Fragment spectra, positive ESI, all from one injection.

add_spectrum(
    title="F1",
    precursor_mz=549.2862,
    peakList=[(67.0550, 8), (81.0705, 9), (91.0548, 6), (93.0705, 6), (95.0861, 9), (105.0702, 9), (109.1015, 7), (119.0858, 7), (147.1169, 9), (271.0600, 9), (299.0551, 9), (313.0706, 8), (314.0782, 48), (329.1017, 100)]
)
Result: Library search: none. Formula: undetermined. Low-mass fragments fit 147.1169 C11H15+, 119.0858 C9H11+, 109.1015 C8H13+, 105.0702 C8H9+, 95.0861 C7H11+. CE 27.5.

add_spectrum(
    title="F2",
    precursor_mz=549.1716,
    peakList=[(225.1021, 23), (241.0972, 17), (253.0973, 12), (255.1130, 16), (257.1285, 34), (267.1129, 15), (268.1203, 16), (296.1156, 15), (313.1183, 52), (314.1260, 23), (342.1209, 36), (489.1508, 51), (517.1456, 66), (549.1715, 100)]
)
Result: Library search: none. Ranked ion formulas (unconfirmed): C25H29N2O12+ (score 0.47, explains 100%). Neutral losses: CH4O to 517.1456, C2H4O2 to 489.1508. CE 27.5.

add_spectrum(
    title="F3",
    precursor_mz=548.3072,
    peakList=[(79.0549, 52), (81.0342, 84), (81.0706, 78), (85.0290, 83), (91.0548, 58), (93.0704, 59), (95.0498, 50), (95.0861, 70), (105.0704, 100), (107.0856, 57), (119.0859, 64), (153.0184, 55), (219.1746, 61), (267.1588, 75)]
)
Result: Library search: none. Formula: undetermined. Low-mass fragments fit 119.0859 C9H11+, 107.0856 C8H11+, 105.0704 C8H9+, 95.0861 C7H11+, 93.0704 C7H9+. CE 27.5.

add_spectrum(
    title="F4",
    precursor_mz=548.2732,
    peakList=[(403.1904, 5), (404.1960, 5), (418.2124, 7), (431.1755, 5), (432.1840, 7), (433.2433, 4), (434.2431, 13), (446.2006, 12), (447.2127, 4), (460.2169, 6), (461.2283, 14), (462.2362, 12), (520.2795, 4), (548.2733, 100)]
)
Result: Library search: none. Formula: undetermined. Neutral losses: CO to 520.2795. CE 27.5.

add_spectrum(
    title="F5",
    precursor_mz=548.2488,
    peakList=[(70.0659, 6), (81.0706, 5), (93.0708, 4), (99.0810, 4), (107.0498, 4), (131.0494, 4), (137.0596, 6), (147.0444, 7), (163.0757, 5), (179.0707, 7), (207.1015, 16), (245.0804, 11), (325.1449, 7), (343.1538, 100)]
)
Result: Tentative composition C28H38NO10+. CE 27.5.

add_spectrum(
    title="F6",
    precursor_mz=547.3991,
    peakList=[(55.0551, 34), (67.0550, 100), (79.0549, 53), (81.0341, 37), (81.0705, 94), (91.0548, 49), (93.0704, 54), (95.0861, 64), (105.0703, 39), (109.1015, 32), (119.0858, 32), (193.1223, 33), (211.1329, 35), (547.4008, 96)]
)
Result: Fragments: 95.0861 C7H11+, 81.0705 C6H9+, 67.0550 C5H7+. Tentative composition C33H55O6+. CE 27.5.

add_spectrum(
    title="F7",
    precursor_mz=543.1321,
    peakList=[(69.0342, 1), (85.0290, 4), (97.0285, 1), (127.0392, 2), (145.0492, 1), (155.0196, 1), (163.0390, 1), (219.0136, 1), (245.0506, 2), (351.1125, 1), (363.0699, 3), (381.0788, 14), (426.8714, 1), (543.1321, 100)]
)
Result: Peaks explained: 381.0788 C15H18NaO10+, 363.0699 C15H16NaO9+, 245.0506 C6H13O10+, 127.0392 C6H7O3+, 97.0285 C5H5O2+, 85.0290 C4H5O2+. C21H28NaO15+; most likely C21H28O15 as [M+Na]+. No structure assigned. CE 27.5.

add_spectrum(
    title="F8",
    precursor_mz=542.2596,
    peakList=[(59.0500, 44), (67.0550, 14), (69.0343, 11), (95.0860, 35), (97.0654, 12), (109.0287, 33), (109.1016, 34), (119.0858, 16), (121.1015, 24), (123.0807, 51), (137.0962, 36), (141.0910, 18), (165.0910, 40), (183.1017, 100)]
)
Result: Tentative composition C26H40NO11+. CE 27.5.

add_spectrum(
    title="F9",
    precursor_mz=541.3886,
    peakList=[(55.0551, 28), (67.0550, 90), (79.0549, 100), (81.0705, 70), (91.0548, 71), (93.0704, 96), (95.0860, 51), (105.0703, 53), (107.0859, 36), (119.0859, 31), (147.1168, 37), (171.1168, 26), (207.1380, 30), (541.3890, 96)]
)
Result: Tentative composition C34H53O5+. CE 27.5.

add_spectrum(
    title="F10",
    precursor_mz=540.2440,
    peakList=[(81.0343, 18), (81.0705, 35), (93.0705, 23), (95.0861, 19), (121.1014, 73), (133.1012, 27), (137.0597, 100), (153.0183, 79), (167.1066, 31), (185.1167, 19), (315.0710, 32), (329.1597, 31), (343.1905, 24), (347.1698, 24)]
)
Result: Fragments: 315.0710 C13H15O9+, 167.1066 C10H15O2+, 153.0183 C7H5O4+, 137.0597 C8H9O2+, 121.1014 C9H13+, 81.0705 C6H9+. C26H38NO11+; most likely C26H34O11 as [M+NH4]+. No structure assigned. CE 27.5.
Structure candidates for C26H34O11 [M+NH4]+, most likely first: 24% CC1=CC(=O)CC(C)(C)C1C=CC(C)OC1OC(COC(=O)c2cc(O)c(O)c(O)c2)C(O)C(O)C1O; 76% not listed

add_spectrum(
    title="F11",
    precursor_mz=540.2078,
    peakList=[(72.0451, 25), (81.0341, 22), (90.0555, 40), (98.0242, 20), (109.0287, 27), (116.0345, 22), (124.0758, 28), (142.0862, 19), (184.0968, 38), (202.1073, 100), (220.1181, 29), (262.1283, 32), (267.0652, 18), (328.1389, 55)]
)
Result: Assigned ions: 328.1389 C15H22NO7+, 202.1073 C9H16NO4+, 184.0968 C9H14NO3+, 90.0555 C3H8NO2+. Tentative composition C25H34NO12+. CE 27.5.

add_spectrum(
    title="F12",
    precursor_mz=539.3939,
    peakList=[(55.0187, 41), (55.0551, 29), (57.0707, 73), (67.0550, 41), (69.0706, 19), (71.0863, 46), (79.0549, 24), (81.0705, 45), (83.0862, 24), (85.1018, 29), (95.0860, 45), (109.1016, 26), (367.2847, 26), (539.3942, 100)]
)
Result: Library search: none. Formula: undetermined. Low-mass fragments fit 109.1016 C8H13+, 95.0860 C7H11+. CE 27.5.

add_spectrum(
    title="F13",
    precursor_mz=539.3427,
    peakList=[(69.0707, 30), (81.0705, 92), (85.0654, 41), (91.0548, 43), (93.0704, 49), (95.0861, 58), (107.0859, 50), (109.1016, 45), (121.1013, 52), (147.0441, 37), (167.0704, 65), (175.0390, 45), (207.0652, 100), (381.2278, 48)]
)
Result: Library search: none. Formula: undetermined. Low-mass fragments fit 167.0704 C9H11O3+, 121.1013 C9H13+, 107.0859 C8H11+, 95.0861 C7H11+, 93.0704 C7H9+. CE 27.5.

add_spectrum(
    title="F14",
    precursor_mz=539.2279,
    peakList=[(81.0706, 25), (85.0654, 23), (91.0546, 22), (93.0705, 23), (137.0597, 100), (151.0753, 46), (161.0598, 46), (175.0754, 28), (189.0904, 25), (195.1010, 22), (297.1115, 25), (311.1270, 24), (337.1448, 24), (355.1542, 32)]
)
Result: Tentative composition C30H35O9+. CE 27.5.

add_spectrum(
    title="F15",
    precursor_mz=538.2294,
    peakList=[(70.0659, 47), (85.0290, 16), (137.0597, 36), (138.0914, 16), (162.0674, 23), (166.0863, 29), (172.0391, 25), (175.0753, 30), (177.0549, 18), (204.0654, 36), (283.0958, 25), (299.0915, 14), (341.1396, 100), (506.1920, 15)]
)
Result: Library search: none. Formula: undetermined. Low-mass fragments fit 166.0863 C9H12NO2+, 138.0914 C8H12NO+. CE 27.5.

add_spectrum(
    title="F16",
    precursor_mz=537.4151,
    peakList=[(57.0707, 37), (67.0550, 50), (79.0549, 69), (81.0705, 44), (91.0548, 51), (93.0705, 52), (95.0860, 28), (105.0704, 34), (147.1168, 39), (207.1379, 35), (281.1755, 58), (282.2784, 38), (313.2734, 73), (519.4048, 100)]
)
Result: Tentative composition C32H57O6+. CE 27.5.

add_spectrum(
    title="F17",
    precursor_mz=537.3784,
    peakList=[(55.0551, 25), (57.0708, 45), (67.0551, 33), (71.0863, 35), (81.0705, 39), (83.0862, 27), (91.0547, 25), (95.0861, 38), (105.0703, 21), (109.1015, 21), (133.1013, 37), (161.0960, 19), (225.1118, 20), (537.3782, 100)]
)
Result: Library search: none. Formula: undetermined. Low-mass fragments fit 133.1013 C10H13+, 109.1015 C8H13+, 105.0703 C8H9+, 95.0861 C7H11+, 91.0547 C7H7+. Commonly read as 91.0547 (benzyl or tropylium), though other structures fit. CE 27.5.

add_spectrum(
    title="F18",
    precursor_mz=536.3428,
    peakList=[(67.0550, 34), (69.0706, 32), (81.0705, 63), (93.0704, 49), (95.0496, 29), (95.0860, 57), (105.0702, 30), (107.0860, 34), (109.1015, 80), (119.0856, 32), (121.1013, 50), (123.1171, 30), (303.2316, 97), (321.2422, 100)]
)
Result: C26H50NO10+; most likely C26H46O10 as [M+NH4]+. No structure assigned. CE 27.5.

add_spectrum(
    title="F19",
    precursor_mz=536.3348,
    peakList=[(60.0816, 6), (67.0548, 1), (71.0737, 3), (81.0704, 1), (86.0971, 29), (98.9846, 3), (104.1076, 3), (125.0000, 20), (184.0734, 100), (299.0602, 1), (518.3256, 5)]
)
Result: C26H51NO8P+; most likely C26H50NO8P as [M+H]+. No structure assigned. CE 27.5.

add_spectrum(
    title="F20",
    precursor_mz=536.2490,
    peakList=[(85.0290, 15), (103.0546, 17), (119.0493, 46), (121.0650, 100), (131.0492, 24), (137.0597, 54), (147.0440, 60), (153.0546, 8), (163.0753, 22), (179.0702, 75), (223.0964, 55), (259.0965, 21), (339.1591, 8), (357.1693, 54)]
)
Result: Fragment formulas: 179.0702 C10H11O3+, 121.0650 C8H9O+. Tentative composition C27H38NO10+. CE 27.5.

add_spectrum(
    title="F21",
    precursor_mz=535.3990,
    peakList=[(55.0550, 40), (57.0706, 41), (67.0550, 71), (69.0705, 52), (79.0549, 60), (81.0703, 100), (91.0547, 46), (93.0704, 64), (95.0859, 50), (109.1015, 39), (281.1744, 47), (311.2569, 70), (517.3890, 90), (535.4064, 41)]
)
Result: Main product ions: 517.3890 C32H53O5+, 81.0703 C6H9+. Tentative composition C32H55O6+. CE 27.5.

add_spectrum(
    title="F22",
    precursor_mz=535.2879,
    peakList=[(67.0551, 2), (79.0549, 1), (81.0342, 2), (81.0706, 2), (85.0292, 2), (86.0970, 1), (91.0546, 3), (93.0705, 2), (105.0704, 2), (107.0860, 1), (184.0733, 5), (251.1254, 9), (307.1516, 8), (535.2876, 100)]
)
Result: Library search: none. Formula: undetermined. Low-mass fragments fit 107.0860 C8H11+, 105.0704 C8H9+, 91.0546 C7H7+. Commonly read as 91.0546 (benzyl or tropylium), though other structures fit. CE 27.5.

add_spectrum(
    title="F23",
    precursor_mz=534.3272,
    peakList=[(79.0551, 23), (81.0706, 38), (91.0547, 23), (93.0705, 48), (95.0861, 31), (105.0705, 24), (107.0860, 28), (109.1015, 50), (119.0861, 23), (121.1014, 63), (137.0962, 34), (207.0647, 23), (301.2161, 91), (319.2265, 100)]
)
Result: C26H48NO10+; most likely C26H44O10 as [M+NH4]+. No structure assigned. CE 27.5.

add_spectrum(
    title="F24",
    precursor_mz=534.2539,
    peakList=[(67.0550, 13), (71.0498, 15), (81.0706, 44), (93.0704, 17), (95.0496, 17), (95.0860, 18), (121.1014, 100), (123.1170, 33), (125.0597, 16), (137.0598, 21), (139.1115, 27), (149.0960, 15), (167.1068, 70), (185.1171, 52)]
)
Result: C24H40NO12+; most likely C24H36O12 as [M+NH4]+. No structure assigned. CE 27.5.

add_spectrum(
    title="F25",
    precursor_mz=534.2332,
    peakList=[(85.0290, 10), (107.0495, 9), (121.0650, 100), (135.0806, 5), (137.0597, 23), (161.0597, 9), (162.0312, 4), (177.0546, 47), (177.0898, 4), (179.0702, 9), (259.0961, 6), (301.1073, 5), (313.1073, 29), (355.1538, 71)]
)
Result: Main product ions: 355.1538 C21H23O5+, 121.0650 C8H9O+. C27H36NO10+; most likely C27H32O10 as [M+NH4]+. No structure assigned. CE 27.5.

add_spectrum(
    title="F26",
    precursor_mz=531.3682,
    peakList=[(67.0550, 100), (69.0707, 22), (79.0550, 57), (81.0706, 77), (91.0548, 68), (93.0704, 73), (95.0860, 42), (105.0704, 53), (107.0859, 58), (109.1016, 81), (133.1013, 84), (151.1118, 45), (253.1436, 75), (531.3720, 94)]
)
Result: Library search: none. Formula: undetermined. Low-mass fragments fit 133.1013 C10H13+, 109.1016 C8H13+, 107.0859 C8H11+, 105.0704 C8H9+, 93.0704 C7H9+. CE 27.5.

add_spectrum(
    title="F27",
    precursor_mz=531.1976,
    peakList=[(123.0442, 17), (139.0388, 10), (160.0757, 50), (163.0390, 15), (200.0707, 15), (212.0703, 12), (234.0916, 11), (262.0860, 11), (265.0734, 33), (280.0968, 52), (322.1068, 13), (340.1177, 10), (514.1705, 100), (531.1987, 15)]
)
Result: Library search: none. Ranked ion formulas (unconfirmed): C26H31N2O10+ (score 0.61, explains 95%). If right, neutral C26H27NO10, [M+NH4]+. If C26H31N2O10+: fragments: 514.1705 C26H28NO10+, 280.0968 C17H14NO3+, 160.0757 C10H10NO+, 123.0442 C7H7O2+. CE 27.5.

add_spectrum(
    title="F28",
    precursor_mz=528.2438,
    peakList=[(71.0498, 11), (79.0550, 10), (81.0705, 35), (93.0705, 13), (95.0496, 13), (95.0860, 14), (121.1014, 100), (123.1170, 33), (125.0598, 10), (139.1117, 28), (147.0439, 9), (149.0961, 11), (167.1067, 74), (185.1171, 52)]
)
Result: Peaks explained: 185.1171 C10H17O3+, 167.1067 C10H15O2+, 139.1117 C9H15O+, 123.1170 C9H15+, 121.1014 C9H13+, 81.0705 C6H9+. C25H38NO11+; most likely C25H34O11 as [M+NH4]+. No structure assigned. CE 27.5.

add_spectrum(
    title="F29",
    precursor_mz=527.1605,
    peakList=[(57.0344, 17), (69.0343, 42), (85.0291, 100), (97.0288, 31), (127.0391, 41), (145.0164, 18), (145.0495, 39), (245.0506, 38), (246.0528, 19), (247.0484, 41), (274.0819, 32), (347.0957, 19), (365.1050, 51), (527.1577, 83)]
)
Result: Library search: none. Formula: undetermined. Low-mass fragments fit 145.0495 C6H9O4+, 127.0391 C6H7O3+, 97.0288 C5H5O2+. CE 27.5.

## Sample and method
Species named by the depositors: Carya illinoinensis
Mass spectrometer: Q Exactive
Title: Reference metabolome of Carya illinoinensis, several tissues, redundant spectra removed
